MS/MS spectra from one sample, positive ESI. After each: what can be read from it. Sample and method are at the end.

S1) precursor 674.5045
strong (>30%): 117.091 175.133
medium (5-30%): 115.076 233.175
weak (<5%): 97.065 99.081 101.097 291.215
[M+NH4]+ of C33H68O12, probably PPG (11), CC(O)COC(C)COC(C)COC(C)COC(C)COC(C)COC(C)COC(C)COC(C)COC(C)COC(C)CO. Likely class: Organooxygen compounds. Confidence 0.71. Retention 9.5 min.
Peak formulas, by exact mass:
m/z 233.175 C12H25O4+
m/z 175.133 C9H19O3+
m/z 117.091 C6H13O2+
m/z 115.076 C6H11O2+
m/z 99.081 C6H11O+
Structure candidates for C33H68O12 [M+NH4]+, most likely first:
PPG (11), CC(O)COC(C)COC(C)COC(C)COC(C)COC(C)COC(C)COC(C)COC(C)COC(C)COC(C)CO 0.71
not listed 0.29

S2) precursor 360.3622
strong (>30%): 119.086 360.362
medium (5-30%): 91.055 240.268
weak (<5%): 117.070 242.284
Tentatively (4-ethylphenyl)methyl-dimethyl-tetradecylazanium, CCCCCCCCCCCCCC[N+](C)(C)Cc1ccc(CC)cc1 or a related isomer (C25H46N, [M]+). Likely class: Benzene and substituted derivatives. Confidence 0.52. Retention 9.6 min.
Peak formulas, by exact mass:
m/z 360.362 C25H46N+ precursor
m/z 240.268 C16H34N+
m/z 119.086 C9H11+
m/z 91.055 C7H7+
Structure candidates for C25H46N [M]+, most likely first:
(4-ethylphenyl)methyl-dimethyl-tetradecylazanium, CCCCCCCCCCCCCC[N+](C)(C)Cc1ccc(CC)cc1 0.49
not listed 0.51

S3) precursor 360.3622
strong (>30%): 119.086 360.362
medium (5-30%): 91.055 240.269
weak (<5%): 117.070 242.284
Tentatively (4-ethylphenyl)methyl-dimethyl-tetradecylazanium, CCCCCCCCCCCCCC[N+](C)(C)Cc1ccc(CC)cc1 or a related isomer (C25H46N, [M]+). Likely class: Benzene and substituted derivatives. Confidence 0.52. Retention 9.7 min.
Peak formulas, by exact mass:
m/z 360.362 C25H46N+ precursor
m/z 240.269 C16H34N+
m/z 119.086 C9H11+
m/z 91.055 C7H7+
Structure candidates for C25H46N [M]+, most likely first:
(4-ethylphenyl)methyl-dimethyl-tetradecylazanium, CCCCCCCCCCCCCC[N+](C)(C)Cc1ccc(CC)cc1 0.49
not listed 0.51

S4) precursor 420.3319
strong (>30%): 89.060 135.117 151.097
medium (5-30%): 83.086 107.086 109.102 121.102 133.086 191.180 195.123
Likely formula C22H42O6 ([M+NH4]+, ion C22H46NO6+). This scan alone may not settle the call. Confidence 0.84. Retention 9.7 min.
Peak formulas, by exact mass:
m/z 195.123 C8H19O5+
m/z 191.180 C14H23+
m/z 151.097 C6H15O4+
m/z 135.117 C10H15+
m/z 121.102 C9H13+
m/z 109.102 C8H13+
m/z 107.086 C8H11+
m/z 83.086 C6H11+

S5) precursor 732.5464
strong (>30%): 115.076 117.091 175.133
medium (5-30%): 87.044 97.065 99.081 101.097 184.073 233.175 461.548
[M+NH4]+ of C36H74O13, probably PPG (12), CC(O)COC(C)COC(C)COC(C)COC(C)COC(C)COC(C)COC(C)COC(C)COC(C)COC(C)COC(C)CO. Likely class: Organooxygen compounds. Confidence 0.88. Retention 9.9 min.
Peak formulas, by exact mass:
m/z 233.175 C12H25O4+
m/z 175.133 C9H19O3+
m/z 117.091 C6H13O2+
m/z 115.076 C6H11O2+
m/z 101.097 C6H13O+
m/z 99.081 C6H11O+
m/z 97.065 C6H9O+
m/z 87.044 C4H7O2+
Structure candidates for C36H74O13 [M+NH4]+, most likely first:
PPG (12), CC(O)COC(C)COC(C)COC(C)COC(C)COC(C)COC(C)COC(C)COC(C)COC(C)COC(C)COC(C)CO 0.88
not listed 0.12

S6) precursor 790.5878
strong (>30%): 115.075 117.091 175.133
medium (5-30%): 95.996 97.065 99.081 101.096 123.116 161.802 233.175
[M+NH4]+ of C39H80O14, probably CC(O)COC(C)COC(C)COC(C)COC(C)COC(C)COC(C)COC(C)COC(C)COC(C)COC(C)COC(C)COC(C)CO. Likely class: Organooxygen compounds. Confidence 0.75. Retention 10.2 min.
Peak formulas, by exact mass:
m/z 233.175 C12H25O4+
m/z 175.133 C9H19O3+
m/z 123.116 C9H15+
m/z 117.091 C6H13O2+
m/z 115.075 C6H11O2+
m/z 101.096 C6H13O+
m/z 99.081 C6H11O+
m/z 97.065 C6H9O+
Structure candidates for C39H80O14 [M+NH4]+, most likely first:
CC(O)COC(C)COC(C)COC(C)COC(C)COC(C)COC(C)COC(C)COC(C)COC(C)COC(C)COC(C)COC(C)CO 0.75
not listed 0.25

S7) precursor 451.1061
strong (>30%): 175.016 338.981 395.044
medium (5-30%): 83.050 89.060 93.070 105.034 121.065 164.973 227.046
Neutral losses: C4H8 to 395.044. Fragments with one fitting formula: 121.065 C8H9O+, 93.070 C7H9+, 89.060 C4H9O2+, 83.050 C5H7O+. No confident formula. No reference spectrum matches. Retention 10.2 min.

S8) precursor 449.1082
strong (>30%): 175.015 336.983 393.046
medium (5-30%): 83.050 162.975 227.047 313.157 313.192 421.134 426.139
Neutral losses: C4H8 to 393.046. Fragments with one fitting formula: 83.050 C5H7O+. No confident formula. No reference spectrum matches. Retention 10.2 min.

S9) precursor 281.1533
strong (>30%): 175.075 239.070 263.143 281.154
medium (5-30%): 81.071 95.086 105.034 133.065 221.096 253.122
Likely formula C19H20O2 ([M+H]+, ion C19H21O2+). Confidence 0.82. Retention 10.3 min.
Peak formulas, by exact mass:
m/z 281.154 C19H21O2+ precursor
m/z 263.143 C19H19O+ (H2O lost)
m/z 253.122 C17H17O2+ (C2H4 lost)
m/z 221.096 C16H13O+ (C3H8O lost)
m/z 175.075 C11H11O2+
m/z 133.065 C9H9O+
m/z 105.034 C7H5O+
m/z 95.086 C7H11+
m/z 81.071 C6H9+

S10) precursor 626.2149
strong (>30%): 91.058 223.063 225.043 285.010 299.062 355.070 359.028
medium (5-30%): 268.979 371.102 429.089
Reads as siloxane background ion. Confidence 0.95. Retention 10.4 min.

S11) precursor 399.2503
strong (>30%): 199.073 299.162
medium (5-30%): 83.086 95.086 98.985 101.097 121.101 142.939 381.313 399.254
[M+H]+ of C18H39O7P, probably Tri(butoxyethyl)phosphate, CCCCOCCOP(=O)(OCCOCCCC)OCCOCCCC. Likely class: Organic phosphoric acids and derivatives. Confidence 0.83. Retention 10.5 min.
Peak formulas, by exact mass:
m/z 399.254 C18H40O7P+ precursor
m/z 299.162 C12H28O6P+ (piece *OP(=O)(OCCOCCCC)OCCOCCCC)
m/z 199.073 C6H16O5P+
m/z 121.101 C9H13+
m/z 101.097 C6H13O+ (piece *CCOCCCC)
m/z 98.985 H4O4P+
m/z 95.086 C7H11+
m/z 83.086 C6H11+
Structure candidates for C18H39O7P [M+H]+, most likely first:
Tri(butoxyethyl)phosphate, CCCCOCCOP(=O)(OCCOCCCC)OCCOCCCC 0.83
not listed 0.17

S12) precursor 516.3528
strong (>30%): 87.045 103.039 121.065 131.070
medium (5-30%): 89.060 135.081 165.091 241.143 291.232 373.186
Tentatively CCCCCCCCCc1ccc(OCCOCCOCCOCCOCCOCC(=O)O)cc1 or a related isomer (C27H46O8, [M+NH4]+). Confidence 0.52. Retention 10.5 min.
Peak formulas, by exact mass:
m/z 373.186 C18H29O8+
m/z 291.232 C19H31O2+
m/z 241.143 C13H21O4+
m/z 165.091 C10H13O2+
m/z 135.081 C9H11O+
m/z 131.070 C6H11O3+
m/z 121.065 C8H9O+
m/z 103.039 C4H7O3+
m/z 87.045 C4H7O2+
Structure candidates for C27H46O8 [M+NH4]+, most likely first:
CCCCCCCCCc1ccc(OCCOCCOCCOCCOCCOCC(=O)O)cc1 0.42
CCC(C)CCC(CC)c1ccc(OCCOCCOCCOCCOCCOCC(=O)O)cc1 0.08
not listed 0.50

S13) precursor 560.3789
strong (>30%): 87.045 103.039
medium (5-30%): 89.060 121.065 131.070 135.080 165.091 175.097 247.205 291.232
Tentatively CCCCCCCCCc1ccc(OCCOCCOCCOCCOCCOCCOCC(=O)O)cc1 or a related isomer (C29H50O9, [M+NH4]+). Confidence 0.52. Retention 10.5 min.
Peak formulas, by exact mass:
m/z 291.232 C19H31O2+
m/z 247.205 C17H27O+
m/z 175.097 C8H15O4+
m/z 165.091 C10H13O2+
m/z 135.080 C9H11O+
m/z 131.070 C6H11O3+
m/z 121.065 C8H9O+
m/z 103.039 C4H7O3+
m/z 89.060 C4H9O2+
m/z 87.045 C4H7O2+
Structure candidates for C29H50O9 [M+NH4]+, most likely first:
CCCCCCCCCc1ccc(OCCOCCOCCOCCOCCOCCOCC(=O)O)cc1 0.36
CCC(C)CCC(CC)c1ccc(OCCOCCOCCOCCOCCOCCOCC(=O)O)cc1 0.08
not listed 0.56

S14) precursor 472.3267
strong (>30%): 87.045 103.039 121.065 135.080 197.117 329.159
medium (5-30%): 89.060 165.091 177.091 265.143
Tentatively CCCCCCCCCc1ccc(OCCOCCOCCOCCOCC(=O)O)cc1 or a related isomer (C25H42O7, [M+NH4]+). Confidence 0.52. Retention 10.6 min.
Peak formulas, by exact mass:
m/z 197.117 C11H17O3+
m/z 177.091 C11H13O2+
m/z 165.091 C10H13O2+
m/z 135.080 C9H11O+
m/z 121.065 C8H9O+
m/z 103.039 C4H7O3+
m/z 87.045 C4H7O2+
Structure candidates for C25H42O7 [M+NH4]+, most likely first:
CCCCCCCCCc1ccc(OCCOCCOCCOCCOCC(=O)O)cc1 0.21
CCC(C)CCC(CC)c1ccc(OCCOCCOCCOCCOCC(=O)O)cc1 0.09
CCCCCCC(C)(C)c1ccc(OCCOCCOCCOCCOCC(=O)O)cc1 (in silico) 0.05
not listed 0.65

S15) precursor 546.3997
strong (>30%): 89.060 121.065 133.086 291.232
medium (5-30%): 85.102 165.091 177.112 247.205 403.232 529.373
Tentatively CCCCCCCCCc1ccc(OCCOCCOCCOCCOCCOCCOCCO)cc1 or a related isomer (C29H52O8, [M+NH4]+). Confidence 0.52. Retention 10.6 min.
Peak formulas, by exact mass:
m/z 529.373 C29H53O8+ (NH3 lost)
m/z 403.232 C20H35O8+
m/z 291.232 C19H31O2+
m/z 247.205 C17H27O+
m/z 165.091 C10H13O2+
m/z 121.065 C8H9O+
m/z 85.102 C6H13+
Structure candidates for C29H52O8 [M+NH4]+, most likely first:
CCCCCCCCCc1ccc(OCCOCCOCCOCCOCCOCCOCCO)cc1 0.22
CCCCCCC(C)(C)c1ccc(OCCOCCOCCOCCOCCOCCOCCO)cc1 0.18
not listed 0.60

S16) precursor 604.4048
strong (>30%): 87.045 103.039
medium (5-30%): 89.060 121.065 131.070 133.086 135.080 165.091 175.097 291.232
Tentatively CCCCCCCCCc1ccc(OCCOCCOCCOCCOCCOCCOCCOCC(=O)O)cc1 or a related isomer (C31H54O10, [M+NH4]+). Likely class: Phenol ethers. Confidence 0.53. Retention 10.7 min.
Peak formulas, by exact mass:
m/z 291.232 C19H31O2+
m/z 175.097 C8H15O4+
m/z 165.091 C10H13O2+
m/z 135.080 C9H11O+
m/z 133.086 C6H13O3+
m/z 131.070 C6H11O3+
m/z 121.065 C8H9O+
m/z 103.039 C4H7O3+
m/z 89.060 C4H9O2+
m/z 87.045 C4H7O2+
Structure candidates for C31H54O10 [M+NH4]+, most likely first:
CCCCCCCCCc1ccc(OCCOCCOCCOCCOCCOCCOCCOCC(=O)O)cc1 0.39
CCC(C)CCC(CC)c1ccc(OCCOCCOCCOCCOCCOCCOCCOCC(=O)O)cc1 0.05
CCCCCCC(C)(C)c1ccc(OCCOCCOCCOCCOCCOCCOCCOCC(=O)O)cc1 (in silico) 0.03
not listed 0.53

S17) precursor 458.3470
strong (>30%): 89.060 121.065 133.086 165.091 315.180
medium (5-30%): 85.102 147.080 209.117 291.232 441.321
Tentatively CCCCCCCCCc1ccc(OCCOCCOCCOCCOCCO)cc1 or a related isomer (C25H44O6, [M+NH4]+). Likely class: Benzene and substituted derivatives. Confidence 0.51. Retention 10.7 min.
Peak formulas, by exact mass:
m/z 441.321 C25H45O6+ (NH3 lost)
m/z 315.180 C16H27O6+
m/z 209.117 C12H17O3+
m/z 165.091 C10H13O2+
m/z 147.080 C10H11O+
m/z 121.065 C8H9O+
m/z 85.102 C6H13+
Structure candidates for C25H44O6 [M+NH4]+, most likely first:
CCCCCCC(C)(C)c1ccc(OCCOCCOCCOCCOCCO)cc1 0.28
CCCCCCCCCc1ccc(OCCOCCOCCOCCOCCO)cc1 0.14
not listed 0.58

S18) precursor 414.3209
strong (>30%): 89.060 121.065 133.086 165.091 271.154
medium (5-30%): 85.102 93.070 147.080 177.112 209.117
Likely formula C23H40O5 ([M+NH4]+, ion C23H44NO5+). Confidence 1.00. Retention 10.7 min.
Peak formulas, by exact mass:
m/z 271.154 C14H23O5+
m/z 209.117 C12H17O3+
m/z 165.091 C10H13O2+
m/z 147.080 C10H11O+
m/z 121.065 C8H9O+
m/z 93.070 C7H9+
m/z 85.102 C6H13+
Structure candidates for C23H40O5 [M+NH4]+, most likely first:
CCCCCCC(C)(C)c1ccc(OCCOCCOCCOCCO)cc1 0.30
not listed 0.70

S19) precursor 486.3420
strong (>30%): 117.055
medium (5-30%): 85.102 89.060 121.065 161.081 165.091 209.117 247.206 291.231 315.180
Tentatively CCCCCCCCCc1ccc(OCCOCCOCCOCCOCC(=O)OC)cc1 or a related isomer (C26H44O7, [M+NH4]+). Confidence 0.51. Retention 10.9 min.
Peak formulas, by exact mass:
m/z 315.180 C16H27O6+
m/z 247.206 C17H27O+
m/z 209.117 C12H17O3+
m/z 165.091 C10H13O2+
m/z 161.081 C7H13O4+
m/z 121.065 C8H9O+
m/z 117.055 C5H9O3+
m/z 85.102 C6H13+

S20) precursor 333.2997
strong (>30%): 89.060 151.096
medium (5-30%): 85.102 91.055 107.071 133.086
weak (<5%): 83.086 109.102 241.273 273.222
Tentatively 2-[2-(2-tridecoxyethoxy)ethoxy]ethanol, CCCCCCCCCCCCCOCCOCCOCCO or a related isomer (C19H40O4, [M+H]+). Likely class: Organooxygen compounds. Confidence 0.62. Retention 11.0 min.
Peak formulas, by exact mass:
m/z 151.096 C6H15O4+
m/z 107.071 C4H11O3+
m/z 91.055 C7H7+
m/z 85.102 C6H13+
Structure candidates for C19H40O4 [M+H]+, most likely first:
2-[2-(2-tridecoxyethoxy)ethoxy]ethanol, CCCCCCCCCCCCCOCCOCCOCCO 0.62
2-[2-[2-(11-methyldodecoxy)ethoxy]ethoxy]ethanol, CC(C)CCCCCCCCCCOCCOCCOCCO 0.04
not listed 0.34

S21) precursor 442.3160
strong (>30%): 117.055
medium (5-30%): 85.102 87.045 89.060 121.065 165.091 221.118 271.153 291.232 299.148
Tentatively CCCCCCCCCc1ccc(OCCOCCOCCOCC(=O)OC)cc1 or a related isomer (C24H40O6, [M+NH4]+). Confidence 0.51. Retention 11.0 min.
Peak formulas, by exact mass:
m/z 291.232 C19H31O2+
m/z 221.118 C13H17O3+
m/z 165.091 C10H13O2+
m/z 121.065 C8H9O+
m/z 117.055 C5H9O3+
m/z 87.045 C4H7O2+
m/z 85.102 C6H13+
Structure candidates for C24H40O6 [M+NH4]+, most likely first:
CCCCCCCCCc1ccc(OCCOCCOCCOCC(=O)OC)cc1 0.17
not listed 0.83

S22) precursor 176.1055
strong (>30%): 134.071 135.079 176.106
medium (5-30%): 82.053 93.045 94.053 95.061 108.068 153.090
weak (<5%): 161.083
Fragments with one fitting formula: 134.071 C7H8N3+. No confident formula. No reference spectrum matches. Retention 11.0 min.

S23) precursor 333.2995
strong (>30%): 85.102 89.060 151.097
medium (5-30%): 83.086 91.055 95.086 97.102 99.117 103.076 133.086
Tentatively 2-[2-(2-tridecoxyethoxy)ethoxy]ethanol, CCCCCCCCCCCCCOCCOCCOCCO or a related isomer (C19H40O4, [M+H]+). Likely class: Organooxygen compounds. Confidence 0.59. Retention 11.1 min.
Peak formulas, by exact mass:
m/z 151.097 C6H15O4+
m/z 103.076 C5H11O2+
m/z 99.117 C7H15+
m/z 97.102 C7H13+
m/z 95.086 C7H11+
m/z 91.055 C7H7+
m/z 85.102 C6H13+
m/z 83.086 C6H11+
Structure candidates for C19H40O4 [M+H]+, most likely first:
2-[2-(2-tridecoxyethoxy)ethoxy]ethanol, CCCCCCCCCCCCCOCCOCCOCCO 0.59
2-[2-[2-(11-methyldodecoxy)ethoxy]ethoxy]ethanol, CC(C)CCCCCCCCCCOCCOCCOCCO 0.04
not listed 0.37

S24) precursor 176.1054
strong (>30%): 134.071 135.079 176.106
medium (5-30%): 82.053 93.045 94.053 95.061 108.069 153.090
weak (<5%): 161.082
Fragments with one fitting formula: 134.071 C7H8N3+. No confident formula. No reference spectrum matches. Retention 11.1 min.

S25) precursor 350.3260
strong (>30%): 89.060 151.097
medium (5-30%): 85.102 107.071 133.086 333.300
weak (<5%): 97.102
Tentatively 2-[2-(2-tridecoxyethoxy)ethoxy]ethanol, CCCCCCCCCCCCCOCCOCCOCCO or a related isomer (C19H40O4, [M+NH4]+). Likely class: Organooxygen compounds. Confidence 0.55. Retention 11.1 min.
Peak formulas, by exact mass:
m/z 333.300 C19H41O4+ (NH3 lost)
m/z 151.097 C6H15O4+
m/z 107.071 C4H11O3+
m/z 85.102 C6H13+
Structure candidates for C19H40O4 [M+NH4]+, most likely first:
2-[2-(2-tridecoxyethoxy)ethoxy]ethanol, CCCCCCCCCCCCCOCCOCCOCCO 0.55
2-[2-[2-(11-methyldodecoxy)ethoxy]ethoxy]ethanol, CC(C)CCCCCCCCCCOCCOCCOCCO 0.07
not listed 0.38

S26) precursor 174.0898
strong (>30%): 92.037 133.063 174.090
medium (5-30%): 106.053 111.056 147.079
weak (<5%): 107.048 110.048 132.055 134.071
Neutral losses: HCN to 147.079. Fragments with one fitting formula: 134.071 C7H8N3+, 132.055 C7H6N3+. No confident formula. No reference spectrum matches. Retention 11.1 min.

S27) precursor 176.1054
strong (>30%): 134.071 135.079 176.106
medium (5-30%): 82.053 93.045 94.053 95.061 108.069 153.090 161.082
Fragments with one fitting formula: 161.082 C8H9N4+, 134.071 C7H8N3+. No confident formula. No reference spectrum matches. Retention 11.2 min.

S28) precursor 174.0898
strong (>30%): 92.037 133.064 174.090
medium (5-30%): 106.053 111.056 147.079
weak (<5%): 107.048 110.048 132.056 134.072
Neutral losses: HCN to 147.079. Fragments with one fitting formula: 134.072 C7H8N3+, 132.056 C7H6N3+. No confident formula. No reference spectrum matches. Retention 11.2 min.

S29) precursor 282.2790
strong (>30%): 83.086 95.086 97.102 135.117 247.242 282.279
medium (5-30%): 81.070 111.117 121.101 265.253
Tentatively the lipid FA 18:1 amide (C18H35NO, [M+H]+). Confidence 0.52. Retention 11.3 min.
Peak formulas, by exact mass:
m/z 282.279 C18H36NO+ precursor
m/z 265.253 C18H33O+ (NH3 lost)
m/z 247.242 C18H31+ (H2O + NH3 lost)
m/z 135.117 C10H15+
m/z 121.101 C9H13+
m/z 111.117 C8H15+
m/z 97.102 C7H13+
m/z 95.086 C7H11+
m/z 83.086 C6H11+
m/z 81.070 C6H9+

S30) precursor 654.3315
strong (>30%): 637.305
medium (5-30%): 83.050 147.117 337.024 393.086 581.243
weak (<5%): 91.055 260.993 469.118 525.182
[M+NH4]+ of C33H50O8P2; best candidate, uncertain: CC(C)(C)c1ccc(OP2(=O)OCC3(CO2)COP(=O)(Oc2ccc(C(C)(C)C)cc2C(C)(C)C)OC3)c(C(C)(C)C)c1. Confidence 0.61. Retention 11.3 min.
Peak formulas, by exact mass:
m/z 637.305 C33H51O8P2+ (NH3 lost)
m/z 581.243 C29H43O8P2+ (C4H11N lost)
m/z 525.182 C25H35O8P2+
m/z 337.024 C11H15O8P2+
m/z 260.993 C5H11O8P2+
m/z 147.117 C11H15+
m/z 83.050 C5H7O+
Structure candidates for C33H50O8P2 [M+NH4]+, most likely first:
CC(C)(C)c1ccc(OP2(=O)OCC3(CO2)COP(=O)(Oc2ccc(C(C)(C)C)cc2C(C)(C)C)OC3)c(C(C)(C)C)c1 0.61
not listed 0.39

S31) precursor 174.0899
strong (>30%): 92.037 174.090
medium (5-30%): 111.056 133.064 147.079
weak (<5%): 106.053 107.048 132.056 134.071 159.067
Neutral losses: HCN to 147.079. Fragments with one fitting formula: 159.067 C8H7N4+, 134.071 C7H8N3+, 132.056 C7H6N3+. No confident formula. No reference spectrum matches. Retention 11.3 min.

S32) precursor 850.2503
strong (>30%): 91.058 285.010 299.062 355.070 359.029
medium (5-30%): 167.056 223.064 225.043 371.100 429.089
Reads as siloxane background ion. Confidence 0.95. Retention 11.3 min.

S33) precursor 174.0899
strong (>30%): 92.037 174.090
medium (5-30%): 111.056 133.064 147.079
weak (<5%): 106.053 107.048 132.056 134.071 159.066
Neutral losses: HCN to 147.079. Fragments with one fitting formula: 159.066 C8H7N4+, 134.071 C7H8N3+, 132.056 C7H6N3+. No confident formula. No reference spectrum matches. Retention 11.4 min.

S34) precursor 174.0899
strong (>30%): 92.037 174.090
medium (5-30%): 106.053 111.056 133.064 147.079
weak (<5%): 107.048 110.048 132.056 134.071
Neutral losses: HCN to 147.079. Fragments with one fitting formula: 134.071 C7H8N3+, 132.056 C7H6N3+. No confident formula. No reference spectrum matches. Retention 11.5 min.

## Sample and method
Source given for the study: environmental samples
Instrument: Q Exactive
Preparation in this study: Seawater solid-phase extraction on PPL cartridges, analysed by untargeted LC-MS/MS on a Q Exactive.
Material: coastal sea water DOM
Extract: PPL solid-phase extraction
Title: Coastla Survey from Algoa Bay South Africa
